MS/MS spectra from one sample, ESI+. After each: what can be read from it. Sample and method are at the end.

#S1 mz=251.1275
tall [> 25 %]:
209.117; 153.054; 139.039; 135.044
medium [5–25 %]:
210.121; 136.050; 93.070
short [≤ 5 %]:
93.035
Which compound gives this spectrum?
Ion C14H19O4+, likely [M+H]+ of C14H18O4; structure open. Estimated probability 0.79. RT 5.5 min.
Assigned peaks: 93.070 C7H9+ | 135.044 C8H7O2+ | 139.039 C7H7O3+ | 153.054 C8H9O3+ (loss of C6H10O) | 209.117 C12H17O3+ (loss of C2H2O)

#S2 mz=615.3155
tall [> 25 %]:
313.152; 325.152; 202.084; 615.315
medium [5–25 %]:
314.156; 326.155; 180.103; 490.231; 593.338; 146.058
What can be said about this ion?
Tentatively Urobilinogen, CCC1=C(C)C(Cc2[nH]c(Cc3[nH]c(CC4NC(=O)C(C)=C4CC)c(C)c3CCC(=O)O)c(CCC(=O)O)c2C)NC1=O (C33H44N4O6, [M+Na]+). Likely class: Tetrapyrroles and derivatives. Estimated probability 0.55. RT 5.4 min.
Assigned peaks: 202.084 C10H13NNaO2+ | 313.152 C16H22N2NaO3+ | 325.152 C17H22N2NaO3+ | 615.315 C33H44N4NaO6+ precursor
Chance of each structure for C33H44N4O6 [M+Na]+: 0.55 Urobilinogen, CCC1=C(C)C(Cc2[nH]c(Cc3[nH]c(CC4NC(=O)C(C)=C4CC)c(C)c3CCC(=O)O)c(CCC(=O)O)c2C)NC1=O | 0.16 CCC1=C(C)C(Cc2[nH]c(Cc3[nH]c(CC4NC(=O)C(CC)=C4C)c(C)c3CCC(=O)O)c(CCC(=O)O)c2C)NC1=O | 0.29 not listed

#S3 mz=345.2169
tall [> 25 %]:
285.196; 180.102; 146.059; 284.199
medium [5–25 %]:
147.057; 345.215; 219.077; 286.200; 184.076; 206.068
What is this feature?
Ion C20H29N2O3+, likely [M+H]+ of C20H28N2O3; structure open. A better scan would help confirm this. Estimated probability 0.80. RT 5.5 min.
Assigned peaks: 146.059 C9H8NO+ | 180.102 C10H14NO2+ | 184.076 C12H10NO+ | 206.068 C10H10N2O3+• | 284.199 C19H26NO+ (loss of CH3NO2) | 285.196 C18H25N2O+ (loss of C2H4O2) | 345.215 C20H29N2O3+ precursor

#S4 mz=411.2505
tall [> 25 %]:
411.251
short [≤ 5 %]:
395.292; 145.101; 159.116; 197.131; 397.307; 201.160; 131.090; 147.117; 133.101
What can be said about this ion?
Best ion formula, uncertain: C24H36NaO4+. RT 5.8 min.

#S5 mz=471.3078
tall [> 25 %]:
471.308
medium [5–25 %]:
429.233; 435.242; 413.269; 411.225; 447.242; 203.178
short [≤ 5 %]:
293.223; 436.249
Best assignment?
The ion is C27H44NaO5+. Another ion of the same compound would help confirm this. RT 5.9 min.

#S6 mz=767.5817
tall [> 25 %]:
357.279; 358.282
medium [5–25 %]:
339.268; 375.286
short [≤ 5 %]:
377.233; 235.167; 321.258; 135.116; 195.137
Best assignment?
Tentatively CC(CCC(=O)OC1CCC2(C)C(CCC3C2CC(O)C2(C)C(C(C)CCC(=O)O)CCC32)C1)C1CCC2C3CCC4CC(O)CCC4(C)C3CC(O)C12C or a related isomer (C48H78O7, [M+H]+). Likely class: Steroids and steroid derivatives. Estimated probability 0.52. RT 5.7 min.
Assigned peaks: 339.268 C24H35O+ | 357.279 C24H37O2+
Chance of each structure for C48H78O7 [M+H]+: 0.12 CC(CCC(=O)OC1CCC2(C)C(C1)CC(O)C1C2CCC2(C)C(C(C)CCC(=O)O)CCC12)C1CCC2C3C(O)CC4CC(O)CCC4(C)C3CCC12C | 0.08 CC(CCC(=O)OC1CCC2(C)C(CCC3C2CC(O)C2(C)C(C(C)CCC(=O)O)CCC32)C1)C1CCC2C3CCC4CC(O)CCC4(C)C3CC(O)C12C | 0.03 CC(CCC(=O)O)C1CCC2C3C(O)CC4CC(OC(=O)CCC(C)C5CCC6C7CCC8CC(O)CCC8(C)C7CC(O)C56C)CCC4(C)C3CCC12C | 0.03 CC(CCC(=O)OC1CCC2(C)C(C1)CC(O)C1C2CCC2(C)C(C(C)CCC(=O)O)CCC12)C1CCC2C3CC(O)C4CC(O)CCC4(C)C3CCC12C | 0.03 CC(CCC(=O)OC1CC2CC(O)CCC2(C)C2CCC3(C)C(C(C)CCC(=O)O)CCC3C12)C1CCC2C3C(O)CC4CC(O)CCC4(C)C3CCC12C | 0.71 not listed

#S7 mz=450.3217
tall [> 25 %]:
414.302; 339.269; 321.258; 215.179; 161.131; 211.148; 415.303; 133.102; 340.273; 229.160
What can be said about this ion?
Best ion formula, uncertain: C26H44NO5+. Another ion of the same compound would help confirm this. Estimated probability 0.86. RT 5.5 min.
Assigned peaks: 133.102 C10H13+ | 161.131 C12H17+ | 211.148 C16H19+ | 215.179 C16H23+ | 321.258 C24H33+

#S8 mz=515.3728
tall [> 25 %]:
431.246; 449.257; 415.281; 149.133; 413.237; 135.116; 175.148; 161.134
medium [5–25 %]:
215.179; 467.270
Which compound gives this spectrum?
Best ion formula, uncertain: C32H51O5+. RT 6.1 min.

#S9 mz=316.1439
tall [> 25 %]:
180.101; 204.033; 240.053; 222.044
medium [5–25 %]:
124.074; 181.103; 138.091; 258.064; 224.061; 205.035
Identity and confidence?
Probably not a sample metabolite as such: calcium adduct ion, CaC13H26NO5+. Estimated probability 0.51. RT 5.4 min.

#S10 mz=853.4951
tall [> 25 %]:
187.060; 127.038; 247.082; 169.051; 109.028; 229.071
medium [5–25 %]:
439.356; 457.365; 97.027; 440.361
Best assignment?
Ion C45H73O15+, likely [M+H]+ of C45H72O15; structure open. Estimated probability 0.89. RT 5.8 min.
Assigned peaks: 97.027 C5H5O2+ | 109.028 C6H5O2+ | 127.038 C6H7O3+ | 187.060 C8H11O5+ | 439.356 C30H47O2+ | 457.365 C30H49O3+

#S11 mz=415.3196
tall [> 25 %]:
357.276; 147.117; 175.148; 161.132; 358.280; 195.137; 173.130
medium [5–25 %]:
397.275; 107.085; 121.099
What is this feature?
Tentatively CC(CCC(=O)OCCCO)C1CCC2C3CCC4CC(O)CCC4(C)C3CC(O)C12C or a related isomer (C27H46O5, [M+H-2H2O]+). Likely class: Steroids and steroid derivatives. Estimated probability 0.61. RT 5.7 min.
Assigned peaks: 107.085 C8H11+ | 147.117 C11H15+ | 161.132 C12H17+ | 175.148 C13H19+ | 195.137 C12H19O2+ | 357.276 C24H37O2+ (loss of C3H6O)
Chance of each structure: 0.30 CC(CCC(=O)OCCCO)C1CCC2C3CCC4CC(O)CCC4(C)C3CC(O)C12C as [M+H-2H2O]+ | 0.14 CC(CCC(=O)OCCCO)C1CCC2C3C(O)CC4CC(O)CCC4(C)C3CCC12C as [M+H-2H2O]+ | 0.07 C=CCOC(=O)CCC(C)C1CCC2C3CCC4CC(O)CCC4(C)C3CC(O)C12C as [M+H-H2O]+ | 0.03 COCCOC(=O)CCC(C)C1CCC2C3CCC4CC(O)CCC4(C)C3CC(O)C12C as [M+H-2H2O]+ | 0.46 not listed

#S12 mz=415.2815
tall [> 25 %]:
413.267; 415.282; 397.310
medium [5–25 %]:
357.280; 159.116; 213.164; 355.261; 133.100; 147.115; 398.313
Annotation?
The ion is C24H40NaO4+. May be an in-source fragment. RT 6.1 min.

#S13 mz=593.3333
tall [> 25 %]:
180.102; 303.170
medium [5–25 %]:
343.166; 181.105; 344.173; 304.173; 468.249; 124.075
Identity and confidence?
Tentatively Urobilinogen, CCC1=C(C)C(Cc2[nH]c(Cc3[nH]c(CC4NC(=O)C(C)=C4CC)c(C)c3CCC(=O)O)c(CCC(=O)O)c2C)NC1=O (C33H44N4O6, [M+H]+). Likely class: Tetrapyrroles and derivatives. Estimated probability 0.69. RT 5.4 min.
Assigned peaks: 124.075 C7H10NO+ | 180.102 C10H14NO2+ | 303.170 C17H23N2O3+ | 343.166 C22H21N3O+• | 344.173 C19H24N2O4+•
Chance of each structure for C33H44N4O6 [M+H]+: 0.69 Urobilinogen, CCC1=C(C)C(Cc2[nH]c(Cc3[nH]c(CC4NC(=O)C(C)=C4CC)c(C)c3CCC(=O)O)c(CCC(=O)O)c2C)NC1=O | 0.06 CCC1=C(C)C(Cc2[nH]c(Cc3[nH]c(CC4NC(=O)C(CC)=C4C)c(C)c3CCC(=O)O)c(CCC(=O)O)c2C)NC1=O | 0.25 not listed

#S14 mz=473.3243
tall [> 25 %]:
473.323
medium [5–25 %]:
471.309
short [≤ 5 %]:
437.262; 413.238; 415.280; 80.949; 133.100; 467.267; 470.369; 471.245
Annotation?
Best ion formula, uncertain: C27H46NaO5+. A better scan would help confirm this. RT 6.2 min.

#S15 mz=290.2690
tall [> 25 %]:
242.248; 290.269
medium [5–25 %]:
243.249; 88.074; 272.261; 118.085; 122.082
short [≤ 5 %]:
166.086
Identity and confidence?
Best ion formula, uncertain: C16H36NO3+. Another ion of the same compound would help confirm this. RT 5.4 min.

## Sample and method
Organism or sample type: Acinonyx jubatus
Instrument: maXis
Sample metadata: treatment: original diet (Special Beef); material: feces; method: C18 positive ESI maXis; health: unhealthy
Data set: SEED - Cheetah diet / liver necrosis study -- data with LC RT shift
